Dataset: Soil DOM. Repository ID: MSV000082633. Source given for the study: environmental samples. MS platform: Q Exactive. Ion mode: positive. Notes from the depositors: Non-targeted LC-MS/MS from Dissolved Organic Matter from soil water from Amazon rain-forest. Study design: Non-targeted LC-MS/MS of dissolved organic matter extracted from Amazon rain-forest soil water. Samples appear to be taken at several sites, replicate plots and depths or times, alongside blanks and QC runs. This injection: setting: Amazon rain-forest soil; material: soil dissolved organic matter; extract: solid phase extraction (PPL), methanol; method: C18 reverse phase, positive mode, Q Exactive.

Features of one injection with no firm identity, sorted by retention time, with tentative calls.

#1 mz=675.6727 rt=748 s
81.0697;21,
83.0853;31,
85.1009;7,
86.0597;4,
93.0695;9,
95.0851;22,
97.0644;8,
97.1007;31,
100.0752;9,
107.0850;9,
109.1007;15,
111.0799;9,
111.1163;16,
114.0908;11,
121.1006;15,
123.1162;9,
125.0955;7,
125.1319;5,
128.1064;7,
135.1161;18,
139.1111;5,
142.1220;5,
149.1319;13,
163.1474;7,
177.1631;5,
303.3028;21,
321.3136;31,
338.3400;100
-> Possibly a dimer of the ion at 338.3400. Fragments with one fitting formula: 163.1474 C12H19+, 149.1319 C11H17+, 139.1111 C9H15O+, 135.1161 C10H15+, 128.1064 C7H14NO+, 125.0955 C8H13O+, 123.1162 C9H15+, 121.1006 C9H13+, 114.0908 C6H12NO+, 111.1163 C8H15+, 111.0799 C7H11O+, 109.1007 C8H13+, 107.0850 C8H11+, 100.0752 C5H10NO+, 97.1007 C7H13+, 97.0644 C6H9O+, 95.0851 C7H11+, 93.0695 C7H9+, 85.1009 C6H13+, 83.0853 C6H11+, 81.0697 C6H9+.

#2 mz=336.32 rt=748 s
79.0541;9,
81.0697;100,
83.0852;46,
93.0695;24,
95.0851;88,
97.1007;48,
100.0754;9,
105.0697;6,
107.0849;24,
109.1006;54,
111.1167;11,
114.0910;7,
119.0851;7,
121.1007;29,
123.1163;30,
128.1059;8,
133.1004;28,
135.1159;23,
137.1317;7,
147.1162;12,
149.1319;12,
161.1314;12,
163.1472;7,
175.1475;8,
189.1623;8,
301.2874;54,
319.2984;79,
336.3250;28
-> Fragments with one fitting formula: 135.1159 C10H15+, 133.1004 C10H13+, 123.1163 C9H15+, 121.1007 C9H13+, 119.0851 C9H11+, 114.0910 C6H12NO+, 111.1167 C8H15+, 109.1006 C8H13+, 107.0849 C8H11+, 105.0697 C8H9+, 100.0754 C5H10NO+, 97.1007 C7H13+, 95.0851 C7H11+, 93.0695 C7H9+, 83.0852 C6H11+, 81.0697 C6H9+, 79.0541 C6H7+.

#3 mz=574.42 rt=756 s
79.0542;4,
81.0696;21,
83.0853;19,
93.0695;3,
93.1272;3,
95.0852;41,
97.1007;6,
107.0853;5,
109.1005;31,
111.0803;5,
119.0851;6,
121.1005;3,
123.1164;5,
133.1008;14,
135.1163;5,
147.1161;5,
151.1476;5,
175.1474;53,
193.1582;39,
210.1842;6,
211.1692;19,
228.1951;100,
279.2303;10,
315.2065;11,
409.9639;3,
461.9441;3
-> Fragments with one fitting formula: 151.1476 C11H19+, 147.1161 C11H15+, 135.1163 C10H15+, 133.1008 C10H13+, 119.0851 C9H11+, 109.1005 C8H13+, 97.1007 C7H13+, 95.0852 C7H11+, 83.0853 C6H11+, 81.0696 C6H9+.

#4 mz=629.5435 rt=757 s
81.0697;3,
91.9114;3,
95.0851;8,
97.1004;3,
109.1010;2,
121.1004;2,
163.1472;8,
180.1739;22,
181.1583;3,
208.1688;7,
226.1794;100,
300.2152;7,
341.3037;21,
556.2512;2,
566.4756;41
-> Fragments with one fitting formula: 163.1472 C12H19+, 95.0851 C7H11+.

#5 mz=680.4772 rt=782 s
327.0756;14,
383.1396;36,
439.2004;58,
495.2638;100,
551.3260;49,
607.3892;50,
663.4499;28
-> Unassigned.

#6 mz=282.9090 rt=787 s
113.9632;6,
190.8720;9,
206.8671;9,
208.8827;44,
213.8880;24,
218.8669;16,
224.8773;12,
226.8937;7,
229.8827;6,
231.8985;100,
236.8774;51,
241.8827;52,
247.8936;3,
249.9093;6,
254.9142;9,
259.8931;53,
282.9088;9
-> Reads as inorganic or metal-containing ion. Confidence 0.80.

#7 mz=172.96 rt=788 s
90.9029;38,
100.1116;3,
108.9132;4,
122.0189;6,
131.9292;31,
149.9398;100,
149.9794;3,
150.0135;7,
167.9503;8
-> Reads as inorganic or metal-containing ion. Confidence 0.80.

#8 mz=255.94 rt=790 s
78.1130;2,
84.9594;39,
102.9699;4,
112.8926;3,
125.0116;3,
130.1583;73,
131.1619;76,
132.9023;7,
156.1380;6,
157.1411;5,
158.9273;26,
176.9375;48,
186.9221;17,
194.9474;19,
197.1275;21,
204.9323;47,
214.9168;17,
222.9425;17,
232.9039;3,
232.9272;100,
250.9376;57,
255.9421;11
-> Reads as inorganic or metal-containing ion. Confidence 0.80.

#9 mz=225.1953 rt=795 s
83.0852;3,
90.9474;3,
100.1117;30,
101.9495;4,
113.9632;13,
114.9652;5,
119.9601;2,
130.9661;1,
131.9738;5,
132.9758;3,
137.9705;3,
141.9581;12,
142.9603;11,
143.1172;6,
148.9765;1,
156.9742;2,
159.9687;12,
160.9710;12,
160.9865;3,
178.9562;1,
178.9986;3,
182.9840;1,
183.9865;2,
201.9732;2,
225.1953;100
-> Fragments with one fitting formula: 143.1172 C7H15N2O+, 100.1117 C6H14N+, 83.0852 C6H11+.
